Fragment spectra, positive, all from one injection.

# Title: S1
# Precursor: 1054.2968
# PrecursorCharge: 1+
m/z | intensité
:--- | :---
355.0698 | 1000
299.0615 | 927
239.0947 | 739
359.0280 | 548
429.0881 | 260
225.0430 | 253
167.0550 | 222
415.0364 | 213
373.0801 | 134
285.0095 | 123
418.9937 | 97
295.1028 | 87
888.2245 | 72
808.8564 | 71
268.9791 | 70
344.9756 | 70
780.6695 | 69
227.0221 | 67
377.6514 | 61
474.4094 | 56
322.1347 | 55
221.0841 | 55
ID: Reads as siloxane background ion. Confidence 0.95. Elutes at 1282 s.

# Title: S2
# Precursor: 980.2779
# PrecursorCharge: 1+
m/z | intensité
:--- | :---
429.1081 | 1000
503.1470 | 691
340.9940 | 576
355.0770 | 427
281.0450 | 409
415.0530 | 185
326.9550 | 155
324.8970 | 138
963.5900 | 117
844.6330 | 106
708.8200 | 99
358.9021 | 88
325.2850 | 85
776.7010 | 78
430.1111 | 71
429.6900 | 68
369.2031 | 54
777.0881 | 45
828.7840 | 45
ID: Reads as siloxane background ion. This scan alone may not settle the call. Confidence 0.93. Elutes at 1284 s.

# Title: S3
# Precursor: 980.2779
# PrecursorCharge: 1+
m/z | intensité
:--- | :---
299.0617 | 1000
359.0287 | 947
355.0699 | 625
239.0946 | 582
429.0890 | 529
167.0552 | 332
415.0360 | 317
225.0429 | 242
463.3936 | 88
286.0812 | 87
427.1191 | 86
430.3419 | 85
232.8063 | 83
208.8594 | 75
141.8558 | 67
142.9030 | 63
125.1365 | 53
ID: Reads as siloxane background ion. Confidence 0.95. Elutes at 1285 s.

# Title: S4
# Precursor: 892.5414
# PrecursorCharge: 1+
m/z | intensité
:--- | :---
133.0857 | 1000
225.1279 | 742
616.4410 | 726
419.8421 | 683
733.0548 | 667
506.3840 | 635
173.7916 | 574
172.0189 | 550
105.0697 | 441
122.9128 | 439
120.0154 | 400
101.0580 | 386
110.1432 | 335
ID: Best ion formula, uncertain: C48H78NO14+. Elutes at 1286 s.

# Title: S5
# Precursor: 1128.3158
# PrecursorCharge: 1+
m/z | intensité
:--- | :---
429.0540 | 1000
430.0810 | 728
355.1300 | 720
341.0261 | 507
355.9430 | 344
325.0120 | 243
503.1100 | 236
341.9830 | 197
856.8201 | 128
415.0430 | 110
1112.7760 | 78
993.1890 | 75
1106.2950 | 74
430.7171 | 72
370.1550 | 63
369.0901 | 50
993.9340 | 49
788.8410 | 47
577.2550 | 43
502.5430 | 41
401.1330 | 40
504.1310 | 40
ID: Reads as siloxane background ion. This scan alone may not settle the call. Confidence 0.93. Elutes at 1287 s.

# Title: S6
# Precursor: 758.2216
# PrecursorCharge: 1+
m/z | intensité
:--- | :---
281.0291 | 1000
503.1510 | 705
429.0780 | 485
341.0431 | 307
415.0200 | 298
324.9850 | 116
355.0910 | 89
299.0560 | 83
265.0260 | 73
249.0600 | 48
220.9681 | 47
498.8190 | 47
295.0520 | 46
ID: Reads as siloxane background ion. This scan alone may not settle the call. Confidence 0.93. Elutes at 1288 s.

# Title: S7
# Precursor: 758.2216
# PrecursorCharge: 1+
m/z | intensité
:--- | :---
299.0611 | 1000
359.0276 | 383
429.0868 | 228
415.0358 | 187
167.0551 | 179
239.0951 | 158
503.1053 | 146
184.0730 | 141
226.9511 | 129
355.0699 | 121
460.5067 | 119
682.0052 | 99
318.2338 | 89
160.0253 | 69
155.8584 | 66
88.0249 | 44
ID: Reads as siloxane background ion. Confidence 0.95. Elutes at 1289 s.

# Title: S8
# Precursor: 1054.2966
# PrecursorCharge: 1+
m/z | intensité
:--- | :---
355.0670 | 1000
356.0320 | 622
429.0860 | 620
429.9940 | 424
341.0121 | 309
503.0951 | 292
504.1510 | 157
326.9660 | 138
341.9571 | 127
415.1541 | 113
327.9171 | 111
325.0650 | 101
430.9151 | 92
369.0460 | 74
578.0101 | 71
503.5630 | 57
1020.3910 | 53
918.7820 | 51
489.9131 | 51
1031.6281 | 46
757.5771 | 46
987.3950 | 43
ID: Reads as siloxane background ion. This scan alone may not settle the call. Confidence 0.93. Elutes at 1292 s.

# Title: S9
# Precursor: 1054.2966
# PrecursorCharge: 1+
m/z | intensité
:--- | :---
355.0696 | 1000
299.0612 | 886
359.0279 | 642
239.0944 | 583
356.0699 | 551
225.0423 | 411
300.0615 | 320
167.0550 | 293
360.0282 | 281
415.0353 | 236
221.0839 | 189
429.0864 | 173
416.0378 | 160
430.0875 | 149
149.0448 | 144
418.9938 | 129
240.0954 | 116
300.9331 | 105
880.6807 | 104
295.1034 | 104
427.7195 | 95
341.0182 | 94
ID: Reads as siloxane background ion. Confidence 0.95. Elutes at 1293 s.

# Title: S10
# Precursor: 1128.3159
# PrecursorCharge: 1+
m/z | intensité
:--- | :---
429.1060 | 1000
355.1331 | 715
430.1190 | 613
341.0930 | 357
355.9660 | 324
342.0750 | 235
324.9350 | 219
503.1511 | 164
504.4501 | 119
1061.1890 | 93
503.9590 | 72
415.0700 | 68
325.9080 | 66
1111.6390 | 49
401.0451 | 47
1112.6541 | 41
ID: Reads as siloxane background ion. This scan alone may not settle the call. Confidence 0.93. Elutes at 1295 s.

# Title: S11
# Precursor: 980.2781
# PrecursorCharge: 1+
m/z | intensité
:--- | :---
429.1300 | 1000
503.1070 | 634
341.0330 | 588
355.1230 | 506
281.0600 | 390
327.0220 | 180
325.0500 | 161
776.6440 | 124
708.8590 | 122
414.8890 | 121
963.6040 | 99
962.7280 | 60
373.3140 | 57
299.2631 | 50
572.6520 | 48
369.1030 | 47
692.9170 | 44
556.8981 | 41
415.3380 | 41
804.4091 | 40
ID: Reads as siloxane background ion. This scan alone may not settle the call. Confidence 0.93. Elutes at 1295 s.

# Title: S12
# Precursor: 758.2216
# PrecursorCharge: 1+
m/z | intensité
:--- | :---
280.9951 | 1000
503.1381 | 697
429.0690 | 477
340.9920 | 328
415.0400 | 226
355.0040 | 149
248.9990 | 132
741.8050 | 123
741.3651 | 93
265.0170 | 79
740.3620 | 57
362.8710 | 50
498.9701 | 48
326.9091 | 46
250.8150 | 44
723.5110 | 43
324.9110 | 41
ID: Reads as siloxane background ion. This scan alone may not settle the call. Confidence 0.93. Elutes at 1297 s.

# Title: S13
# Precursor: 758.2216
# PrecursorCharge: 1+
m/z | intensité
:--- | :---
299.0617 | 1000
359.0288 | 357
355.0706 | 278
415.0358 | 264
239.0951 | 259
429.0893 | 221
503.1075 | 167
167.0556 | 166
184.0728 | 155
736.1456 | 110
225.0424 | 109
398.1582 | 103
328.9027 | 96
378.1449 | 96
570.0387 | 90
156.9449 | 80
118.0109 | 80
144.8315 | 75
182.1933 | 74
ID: Reads as siloxane background ion. Confidence 0.95. Elutes at 1297 s.

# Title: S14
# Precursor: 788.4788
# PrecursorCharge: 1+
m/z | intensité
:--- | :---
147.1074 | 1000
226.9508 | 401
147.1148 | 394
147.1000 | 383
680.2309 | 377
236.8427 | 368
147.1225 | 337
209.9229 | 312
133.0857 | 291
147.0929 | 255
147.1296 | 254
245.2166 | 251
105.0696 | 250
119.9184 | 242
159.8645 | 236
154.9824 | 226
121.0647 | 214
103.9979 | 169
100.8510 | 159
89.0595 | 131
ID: Small ions: 133.0857 C6H13O3+, 121.0647 C8H9O+, 105.0696 C8H9+, 89.0595 C4H9O2+. Formula: undetermined. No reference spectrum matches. Elutes at 1300 s.

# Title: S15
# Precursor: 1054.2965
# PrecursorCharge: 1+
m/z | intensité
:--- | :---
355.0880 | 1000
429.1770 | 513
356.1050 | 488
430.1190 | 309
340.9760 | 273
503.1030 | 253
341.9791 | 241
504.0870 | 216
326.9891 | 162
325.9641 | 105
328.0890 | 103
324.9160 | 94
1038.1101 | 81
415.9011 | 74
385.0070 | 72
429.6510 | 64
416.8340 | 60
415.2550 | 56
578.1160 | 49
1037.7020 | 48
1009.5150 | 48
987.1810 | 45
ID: Reads as siloxane background ion. This scan alone may not settle the call. Confidence 0.93. Elutes at 1300 s.

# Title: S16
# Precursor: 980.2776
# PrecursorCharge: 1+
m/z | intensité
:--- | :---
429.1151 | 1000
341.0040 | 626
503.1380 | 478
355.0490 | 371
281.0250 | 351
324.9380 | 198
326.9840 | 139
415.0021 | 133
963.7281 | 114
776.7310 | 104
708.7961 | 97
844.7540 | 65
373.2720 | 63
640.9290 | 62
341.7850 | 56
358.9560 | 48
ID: Reads as siloxane background ion. This scan alone may not settle the call. Confidence 0.93. Elutes at 1303 s.

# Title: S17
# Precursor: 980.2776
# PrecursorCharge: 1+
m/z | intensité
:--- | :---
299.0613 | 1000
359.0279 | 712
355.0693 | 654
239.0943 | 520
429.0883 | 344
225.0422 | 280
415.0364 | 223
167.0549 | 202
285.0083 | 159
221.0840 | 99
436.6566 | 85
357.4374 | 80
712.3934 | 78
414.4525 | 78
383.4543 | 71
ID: Reads as siloxane background ion. Confidence 0.95. Elutes at 1304 s.

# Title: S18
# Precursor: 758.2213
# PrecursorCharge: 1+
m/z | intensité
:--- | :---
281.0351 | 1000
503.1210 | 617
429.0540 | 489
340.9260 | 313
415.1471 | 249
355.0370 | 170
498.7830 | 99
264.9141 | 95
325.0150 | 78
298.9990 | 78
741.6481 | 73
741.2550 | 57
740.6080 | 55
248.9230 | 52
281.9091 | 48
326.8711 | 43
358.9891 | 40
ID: Reads as siloxane background ion. This scan alone may not settle the call. Confidence 0.93. Elutes at 1304 s.

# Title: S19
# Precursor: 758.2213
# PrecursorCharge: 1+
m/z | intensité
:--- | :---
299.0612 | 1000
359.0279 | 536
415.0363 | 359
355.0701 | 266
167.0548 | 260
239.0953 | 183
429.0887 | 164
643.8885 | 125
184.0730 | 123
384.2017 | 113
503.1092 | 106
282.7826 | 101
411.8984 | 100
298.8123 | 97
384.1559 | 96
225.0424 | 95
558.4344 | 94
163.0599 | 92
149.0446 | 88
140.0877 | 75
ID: Reads as siloxane background ion. Confidence 0.95. Elutes at 1304 s.

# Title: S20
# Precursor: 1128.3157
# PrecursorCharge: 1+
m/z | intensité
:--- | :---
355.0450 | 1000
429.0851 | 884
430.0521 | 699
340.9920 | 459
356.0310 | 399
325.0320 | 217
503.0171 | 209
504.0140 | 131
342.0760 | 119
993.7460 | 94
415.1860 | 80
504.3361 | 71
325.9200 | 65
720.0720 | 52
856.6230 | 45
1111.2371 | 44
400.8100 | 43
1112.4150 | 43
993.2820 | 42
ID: Reads as siloxane background ion. This scan alone may not settle the call. Confidence 0.93. Elutes at 1305 s.

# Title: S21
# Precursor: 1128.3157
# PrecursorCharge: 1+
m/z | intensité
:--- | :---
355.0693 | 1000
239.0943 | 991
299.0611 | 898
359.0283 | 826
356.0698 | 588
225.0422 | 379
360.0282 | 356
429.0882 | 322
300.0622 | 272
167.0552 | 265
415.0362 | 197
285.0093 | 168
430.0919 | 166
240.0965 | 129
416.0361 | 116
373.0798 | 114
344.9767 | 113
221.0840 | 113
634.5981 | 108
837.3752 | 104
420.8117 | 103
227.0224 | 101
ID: Reads as siloxane background ion. Confidence 0.95. Elutes at 1305 s.

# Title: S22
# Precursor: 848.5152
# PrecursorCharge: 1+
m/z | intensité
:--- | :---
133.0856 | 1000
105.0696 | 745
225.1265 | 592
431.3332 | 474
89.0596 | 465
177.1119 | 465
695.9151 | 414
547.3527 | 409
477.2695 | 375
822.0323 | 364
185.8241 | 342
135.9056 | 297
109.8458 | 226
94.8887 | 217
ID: Small ions: 133.0856 C6H13O3+, 105.0696 C8H9+, 89.0596 C4H9O2+. Formula: undetermined. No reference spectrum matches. Elutes at 1306 s.

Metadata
Source: Komagataella phaffii
Acquired on: Orbitrap ID-X
This injection: method: reverse phase, positive mode, MSn (MS3) on Orbitrap ID-X; material: yeast cells
Title: Komagataella phaffii lipids RP IDX
